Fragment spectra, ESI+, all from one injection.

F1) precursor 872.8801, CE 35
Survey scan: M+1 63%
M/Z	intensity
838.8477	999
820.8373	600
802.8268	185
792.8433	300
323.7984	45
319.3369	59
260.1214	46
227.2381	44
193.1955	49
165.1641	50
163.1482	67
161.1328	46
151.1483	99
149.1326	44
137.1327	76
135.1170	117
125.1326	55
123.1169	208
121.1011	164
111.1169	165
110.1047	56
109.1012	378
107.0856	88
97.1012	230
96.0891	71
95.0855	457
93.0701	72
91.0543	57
Low-mass fragments fit 163.1482 C12H19+, 151.1483 C11H19+, 137.1327 C10H17+, 135.1170 C10H15+, 125.1326 C9H17+, 123.1169 C9H15+, 121.1011 C9H13+, 111.1169 C8H15+, 109.1012 C8H13+, 107.0856 C8H11+, 97.1012 C7H13+, 95.0855 C7H11+, 93.0701 C7H9+, 91.0543 C7H7+. No formula scored well. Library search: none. Observed at 853 s.

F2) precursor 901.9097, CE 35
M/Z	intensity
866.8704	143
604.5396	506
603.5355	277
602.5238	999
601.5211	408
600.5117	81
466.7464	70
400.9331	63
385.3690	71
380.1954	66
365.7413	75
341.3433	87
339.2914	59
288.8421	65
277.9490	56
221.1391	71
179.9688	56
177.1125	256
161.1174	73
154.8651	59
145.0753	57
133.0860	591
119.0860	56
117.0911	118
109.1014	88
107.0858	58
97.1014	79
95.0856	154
Low-mass fragments fit 161.1174 C8H17O3+, 119.0860 C9H11+, 117.0911 C6H13O2+, 109.1014 C8H13+, 107.0858 C8H11+, 97.1014 C7H13+, 95.0856 C7H11+. No formula scored well. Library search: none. The spectrum may be mixed. Observed at 854 s.

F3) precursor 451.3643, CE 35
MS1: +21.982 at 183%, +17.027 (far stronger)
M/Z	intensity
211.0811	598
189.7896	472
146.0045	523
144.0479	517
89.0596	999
Best ion formula, uncertain: C24H51O7+. Another ion of the same compound would help confirm this. Estimated probability 0.81. Observed at 855 s.
Peak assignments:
  211.0811 C7H15O7+

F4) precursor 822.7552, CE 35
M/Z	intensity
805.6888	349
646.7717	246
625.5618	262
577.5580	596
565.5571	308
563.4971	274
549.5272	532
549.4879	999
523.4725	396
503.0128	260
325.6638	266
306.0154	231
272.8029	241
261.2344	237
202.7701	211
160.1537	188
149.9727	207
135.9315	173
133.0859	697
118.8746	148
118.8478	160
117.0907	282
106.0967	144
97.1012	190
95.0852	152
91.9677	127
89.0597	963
Best ion formula, uncertain: C51H100NO6+. The spectrum may be mixed. Observed at 855 s.
Peak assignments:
  95.0852 C7H11+
  97.1012 C7H13+
  117.0907 C6H13O2+
  523.4725 C33H63O4+
  549.4879 C35H65O4+
  565.5571 C37H73O3+
  577.5580 C38H73O3+

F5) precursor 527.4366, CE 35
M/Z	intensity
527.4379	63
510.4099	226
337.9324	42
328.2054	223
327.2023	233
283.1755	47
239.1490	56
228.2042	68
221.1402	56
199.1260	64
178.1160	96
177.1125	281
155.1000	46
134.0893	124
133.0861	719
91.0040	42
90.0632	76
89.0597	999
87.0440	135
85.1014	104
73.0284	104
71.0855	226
Ion C27H60NO8+, likely [M+NH4]+ of C27H56O8; structure open. Likely class: Organooxygen compounds. What was isolated is the M+1 isotope of that ion. Estimated probability 0.86. The spectrum may be mixed. Observed at 855 s.

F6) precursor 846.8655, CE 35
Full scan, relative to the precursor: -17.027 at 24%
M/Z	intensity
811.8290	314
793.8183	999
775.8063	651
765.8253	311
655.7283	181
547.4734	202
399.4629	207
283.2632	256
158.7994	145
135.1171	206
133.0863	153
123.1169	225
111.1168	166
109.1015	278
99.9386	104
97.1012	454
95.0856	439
Ion C56H112NO3+, likely [M+NH4]+ of C56H108O3; structure open. Estimated probability 0.84. Observed at 856 s.
Peak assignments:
  95.0856 C7H11+
  97.1012 C7H13+
  109.1015 C8H13+
  111.1168 C8H15+
  123.1169 C9H15+
  135.1171 C10H15+
  283.2632 C18H35O2+
  775.8063 C56H103+ (H9NO3 lost)
  793.8183 C56H105O+ (2 H2O + NH3 lost)
  811.8290 C56H107O2+ (H2O + NH3 lost)

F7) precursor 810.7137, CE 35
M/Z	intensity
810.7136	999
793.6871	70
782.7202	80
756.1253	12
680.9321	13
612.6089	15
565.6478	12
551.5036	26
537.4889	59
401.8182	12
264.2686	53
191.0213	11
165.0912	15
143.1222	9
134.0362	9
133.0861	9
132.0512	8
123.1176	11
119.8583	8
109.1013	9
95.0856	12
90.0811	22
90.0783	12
Mass differences fit NH3 to 793.6871. Low-mass fragments fit 109.1013 C8H13+, 95.0856 C7H11+. No formula scored well. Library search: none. Observed at 856 s.

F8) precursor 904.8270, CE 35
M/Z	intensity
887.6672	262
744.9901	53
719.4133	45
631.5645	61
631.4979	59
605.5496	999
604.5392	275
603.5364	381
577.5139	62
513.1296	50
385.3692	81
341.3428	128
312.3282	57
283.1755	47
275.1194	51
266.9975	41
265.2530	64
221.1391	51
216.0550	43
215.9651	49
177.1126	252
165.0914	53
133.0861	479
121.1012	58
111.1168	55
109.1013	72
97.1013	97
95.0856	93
Best ion formula, uncertain: C57H108NO6+. The spectrum may be mixed. Observed at 857 s.

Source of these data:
Organism or sample type: Homo sapiens
Instrument: Obitrap ID-X Tribrid
Time: 219 days post-mortem
Clinical group: deceased body donor
Decomposition stage: Skeletonised
Method: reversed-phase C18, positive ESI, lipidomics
Material: tibial bone
Dataset: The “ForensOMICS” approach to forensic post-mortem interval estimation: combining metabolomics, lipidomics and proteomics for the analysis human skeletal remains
